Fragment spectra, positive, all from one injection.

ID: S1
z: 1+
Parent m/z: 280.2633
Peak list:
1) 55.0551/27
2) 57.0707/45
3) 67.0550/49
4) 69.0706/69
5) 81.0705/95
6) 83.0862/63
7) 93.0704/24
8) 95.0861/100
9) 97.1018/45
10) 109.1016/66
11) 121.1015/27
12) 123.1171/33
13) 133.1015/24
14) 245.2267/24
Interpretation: By mass alone: 109.1016 C8H13+, 97.1018 C7H13+, 95.0861 C7H11+, 93.0704 C7H9+, 83.0862 C6H11+, 81.0705 C6H9+, 69.0706 C5H9+, 67.0550 C5H7+, 57.0707 C4H9+, 55.0551 C4H7+. Formula: undetermined. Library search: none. RT 6.5 min.

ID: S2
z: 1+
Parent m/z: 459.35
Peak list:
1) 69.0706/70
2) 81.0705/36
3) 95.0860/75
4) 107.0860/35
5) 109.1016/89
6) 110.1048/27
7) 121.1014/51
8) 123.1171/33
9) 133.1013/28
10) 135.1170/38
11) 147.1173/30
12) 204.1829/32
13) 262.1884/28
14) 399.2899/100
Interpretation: Ion C25H48NO6+, likely [M+NH4]+ of C25H44O6; structure open. What was isolated is the M+1 isotope of that ion. RT 6.5 min.

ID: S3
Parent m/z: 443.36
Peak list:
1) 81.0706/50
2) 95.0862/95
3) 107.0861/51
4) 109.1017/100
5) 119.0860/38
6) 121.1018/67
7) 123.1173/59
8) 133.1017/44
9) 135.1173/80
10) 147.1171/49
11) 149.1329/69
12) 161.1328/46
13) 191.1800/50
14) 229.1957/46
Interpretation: By mass alone: 161.1328 C12H17+, 149.1329 C11H17+, 119.0860 C9H11+, 109.1017 C8H13+, 107.0861 C8H11+, 95.0862 C7H11+, 81.0706 C6H9+. Formula: undetermined. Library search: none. RT 6.6 min.

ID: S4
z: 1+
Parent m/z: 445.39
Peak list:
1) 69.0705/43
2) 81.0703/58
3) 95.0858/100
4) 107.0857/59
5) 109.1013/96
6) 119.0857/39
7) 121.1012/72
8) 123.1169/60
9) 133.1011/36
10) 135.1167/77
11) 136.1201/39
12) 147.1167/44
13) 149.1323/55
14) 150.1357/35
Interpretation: By mass alone: 149.1323 C11H17+, 119.0857 C9H11+, 109.1013 C8H13+, 107.0857 C8H11+, 95.0858 C7H11+, 81.0703 C6H9+, 69.0705 C5H9+. Formula: undetermined. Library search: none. RT 6.6 min.

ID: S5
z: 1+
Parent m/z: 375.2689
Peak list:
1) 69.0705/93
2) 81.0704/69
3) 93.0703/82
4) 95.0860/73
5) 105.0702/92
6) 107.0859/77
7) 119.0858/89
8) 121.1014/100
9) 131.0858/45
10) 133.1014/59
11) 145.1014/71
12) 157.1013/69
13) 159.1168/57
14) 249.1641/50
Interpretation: By mass alone: 159.1168 C12H15+, 157.1013 C12H13+, 145.1014 C11H13+, 131.0858 C10H11+, 119.0858 C9H11+, 107.0859 C8H11+, 105.0702 C8H9+, 95.0860 C7H11+, 93.0703 C7H9+, 81.0704 C6H9+, 69.0705 C5H9+. Formula: undetermined. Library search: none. RT 6.6 min.

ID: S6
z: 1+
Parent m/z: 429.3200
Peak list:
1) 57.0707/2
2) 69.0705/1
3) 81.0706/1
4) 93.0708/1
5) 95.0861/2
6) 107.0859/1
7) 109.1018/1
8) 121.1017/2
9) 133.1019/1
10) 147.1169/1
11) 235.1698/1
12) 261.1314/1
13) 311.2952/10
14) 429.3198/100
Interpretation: By mass alone: 109.1018 C8H13+, 107.0859 C8H11+, 95.0861 C7H11+, 93.0708 C7H9+, 81.0706 C6H9+, 69.0705 C5H9+, 57.0707 C4H9+. Formula: undetermined. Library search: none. RT 6.6 min.

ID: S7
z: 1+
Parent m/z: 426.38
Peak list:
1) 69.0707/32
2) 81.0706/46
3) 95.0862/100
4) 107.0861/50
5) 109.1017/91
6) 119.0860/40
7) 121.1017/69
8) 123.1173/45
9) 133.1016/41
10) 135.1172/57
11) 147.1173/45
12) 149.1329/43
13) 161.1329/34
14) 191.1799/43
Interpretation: Tentative composition C30H49O+. What was isolated is the M+1 isotope of that ion. RT 6.6 min.

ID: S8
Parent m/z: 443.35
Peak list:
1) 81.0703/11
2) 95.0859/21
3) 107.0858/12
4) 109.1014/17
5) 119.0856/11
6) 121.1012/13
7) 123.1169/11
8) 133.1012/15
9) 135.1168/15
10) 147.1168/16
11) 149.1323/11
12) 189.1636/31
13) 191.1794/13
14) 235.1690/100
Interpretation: By mass alone: 149.1323 C11H17+, 119.0856 C9H11+, 109.1014 C8H13+, 107.0858 C8H11+, 95.0859 C7H11+, 81.0703 C6H9+. Formula: undetermined. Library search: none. RT 6.6 min.

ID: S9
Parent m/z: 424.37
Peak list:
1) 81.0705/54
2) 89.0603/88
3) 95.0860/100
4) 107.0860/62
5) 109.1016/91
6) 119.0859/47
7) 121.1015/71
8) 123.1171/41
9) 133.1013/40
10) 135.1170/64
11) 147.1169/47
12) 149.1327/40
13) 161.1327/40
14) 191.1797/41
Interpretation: By mass alone: 161.1327 C12H17+, 149.1327 C11H17+, 119.0859 C9H11+, 109.1016 C8H13+, 107.0860 C8H11+, 95.0860 C7H11+, 89.0603 C4H9O2+, 81.0705 C6H9+. Formula: undetermined. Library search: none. RT 6.7 min.

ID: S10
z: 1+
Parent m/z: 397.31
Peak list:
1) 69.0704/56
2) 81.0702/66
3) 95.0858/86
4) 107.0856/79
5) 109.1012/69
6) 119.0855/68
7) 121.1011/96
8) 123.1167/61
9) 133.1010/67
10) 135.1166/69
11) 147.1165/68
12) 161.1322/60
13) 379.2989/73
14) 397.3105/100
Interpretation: By mass alone: 161.1322 C12H17+, 119.0855 C9H11+, 109.1012 C8H13+, 107.0856 C8H11+, 95.0858 C7H11+, 81.0702 C6H9+, 69.0704 C5H9+. Formula: undetermined. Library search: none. RT 6.7 min.

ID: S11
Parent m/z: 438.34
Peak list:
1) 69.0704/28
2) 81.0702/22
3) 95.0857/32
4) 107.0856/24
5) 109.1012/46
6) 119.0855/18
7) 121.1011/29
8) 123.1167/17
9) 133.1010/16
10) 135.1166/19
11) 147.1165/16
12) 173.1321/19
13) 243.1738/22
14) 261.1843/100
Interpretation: By mass alone: 173.1321 C13H17+, 119.0855 C9H11+, 109.1012 C8H13+, 107.0856 C8H11+, 95.0857 C7H11+, 81.0702 C6H9+, 69.0704 C5H9+. Formula: undetermined. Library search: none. RT 6.7 min.

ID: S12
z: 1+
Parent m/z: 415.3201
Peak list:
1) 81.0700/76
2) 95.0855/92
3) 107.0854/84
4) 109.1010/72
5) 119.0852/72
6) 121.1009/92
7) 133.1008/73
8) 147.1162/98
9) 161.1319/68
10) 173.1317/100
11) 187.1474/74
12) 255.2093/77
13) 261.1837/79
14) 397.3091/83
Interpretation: By mass alone: 119.0852 C9H11+, 109.1010 C8H13+, 107.0854 C8H11+, 95.0855 C7H11+, 81.0700 C6H9+. Formula: undetermined. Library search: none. RT 6.7 min.

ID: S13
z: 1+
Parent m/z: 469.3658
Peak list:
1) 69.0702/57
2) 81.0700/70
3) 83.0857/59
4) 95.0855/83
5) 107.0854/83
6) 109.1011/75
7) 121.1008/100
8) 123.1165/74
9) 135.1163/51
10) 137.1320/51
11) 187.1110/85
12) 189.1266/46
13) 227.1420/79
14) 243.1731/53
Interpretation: By mass alone: 137.1320 C10H17+, 109.1011 C8H13+, 107.0854 C8H11+, 95.0855 C7H11+, 83.0857 C6H11+, 81.0700 C6H9+, 69.0702 C5H9+. Formula: undetermined. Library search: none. RT 6.7 min.

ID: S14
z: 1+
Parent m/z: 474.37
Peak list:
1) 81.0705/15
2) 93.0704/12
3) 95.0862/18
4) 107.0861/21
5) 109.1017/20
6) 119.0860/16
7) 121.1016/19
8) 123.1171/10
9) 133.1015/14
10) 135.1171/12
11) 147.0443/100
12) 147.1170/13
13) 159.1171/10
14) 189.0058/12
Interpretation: By mass alone: 159.1171 C12H15+, 119.0860 C9H11+, 109.1017 C8H13+, 107.0861 C8H11+, 95.0862 C7H11+, 93.0704 C7H9+, 81.0705 C6H9+. Formula: undetermined. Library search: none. RT 6.7 min.

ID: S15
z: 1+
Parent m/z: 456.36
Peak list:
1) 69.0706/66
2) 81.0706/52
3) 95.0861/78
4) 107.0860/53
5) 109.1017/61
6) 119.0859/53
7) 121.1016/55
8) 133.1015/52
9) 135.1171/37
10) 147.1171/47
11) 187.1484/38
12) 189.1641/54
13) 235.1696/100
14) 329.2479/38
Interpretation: By mass alone: 119.0859 C9H11+, 109.1017 C8H13+, 107.0860 C8H11+, 95.0861 C7H11+, 81.0706 C6H9+, 69.0706 C5H9+. Formula: undetermined. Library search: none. RT 6.7 min.

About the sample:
Organism or sample type: Euphorbiaceae
Instrument: Q-Exactive Plus
Preparation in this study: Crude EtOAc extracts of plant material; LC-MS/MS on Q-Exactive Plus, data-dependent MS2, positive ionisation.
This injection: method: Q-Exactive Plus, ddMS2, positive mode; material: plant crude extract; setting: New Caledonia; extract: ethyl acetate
Dataset: New Caledonian Euphorbiaceae part2
